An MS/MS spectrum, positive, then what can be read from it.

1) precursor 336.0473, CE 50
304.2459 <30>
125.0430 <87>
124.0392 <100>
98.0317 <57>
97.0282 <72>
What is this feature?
[M+H]+ of C11H14NO9P; best candidate, uncertain: nicotinate mononucleotide, O=C([O-])c1ccc[n+](C2OC(COP(=O)(O)O)C(O)C2O)c1. RT 792 s.

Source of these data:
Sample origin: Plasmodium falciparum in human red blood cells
Acquired on: Thermo Orbitrap Exploris 240
Strain: PfD7-GFP
Time: 8 h
Material: red blood cells
Health: infected
Treatment: vehicle (DMSO)
Sample: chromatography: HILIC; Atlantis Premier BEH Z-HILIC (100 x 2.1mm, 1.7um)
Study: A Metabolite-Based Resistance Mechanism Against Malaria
